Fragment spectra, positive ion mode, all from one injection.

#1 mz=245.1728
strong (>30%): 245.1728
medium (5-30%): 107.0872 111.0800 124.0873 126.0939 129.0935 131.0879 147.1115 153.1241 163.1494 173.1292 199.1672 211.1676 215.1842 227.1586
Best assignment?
Ion formula probably C13H25O4+. A better scan would help confirm this. Elutes at 276 s.

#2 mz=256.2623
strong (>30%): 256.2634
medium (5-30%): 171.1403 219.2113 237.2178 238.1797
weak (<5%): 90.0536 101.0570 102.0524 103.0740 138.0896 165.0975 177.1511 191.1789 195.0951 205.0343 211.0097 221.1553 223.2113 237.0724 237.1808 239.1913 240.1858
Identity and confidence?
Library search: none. No formula scored well. Elutes at 229 s.

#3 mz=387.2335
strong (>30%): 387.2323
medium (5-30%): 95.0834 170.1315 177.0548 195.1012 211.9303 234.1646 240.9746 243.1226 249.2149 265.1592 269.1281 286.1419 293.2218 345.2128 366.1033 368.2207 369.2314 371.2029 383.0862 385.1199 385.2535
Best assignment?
Ion formula C18H36NaO7+; adduct and structure open. Another ion of the same compound would help confirm this. Elutes at 295 s.

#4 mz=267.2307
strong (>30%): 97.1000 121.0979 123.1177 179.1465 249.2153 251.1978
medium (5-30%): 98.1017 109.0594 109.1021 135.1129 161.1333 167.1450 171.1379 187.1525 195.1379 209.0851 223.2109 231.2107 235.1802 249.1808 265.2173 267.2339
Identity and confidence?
Ion formula C17H31O2+; adduct and structure open. Much of the strong signal is not assigned to this ion. Elutes at 346 s.

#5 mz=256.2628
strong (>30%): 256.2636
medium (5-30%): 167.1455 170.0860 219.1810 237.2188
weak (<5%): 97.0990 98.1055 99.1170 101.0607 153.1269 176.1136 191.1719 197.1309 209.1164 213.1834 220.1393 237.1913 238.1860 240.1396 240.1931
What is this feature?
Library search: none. No formula scored well. Fragments with one fitting formula: 99.1170 C7H15+. Elutes at 325 s.

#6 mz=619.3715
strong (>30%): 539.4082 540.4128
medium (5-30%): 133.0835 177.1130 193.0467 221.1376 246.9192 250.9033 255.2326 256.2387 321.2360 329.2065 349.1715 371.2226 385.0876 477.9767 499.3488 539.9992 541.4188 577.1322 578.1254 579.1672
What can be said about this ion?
Ion formula probably C28H59O12S+. Another ion of the same compound would help confirm this. Much of the strong signal is not assigned to this ion. Elutes at 365 s.

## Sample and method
Species: Homo sapiens
Mass spectrometer: maXis
Preparation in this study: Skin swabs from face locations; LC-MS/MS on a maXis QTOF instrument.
Time: day 14, 84 hours after use
Material: facial skin swab
Treatment: Colgate facial cleanser
Project: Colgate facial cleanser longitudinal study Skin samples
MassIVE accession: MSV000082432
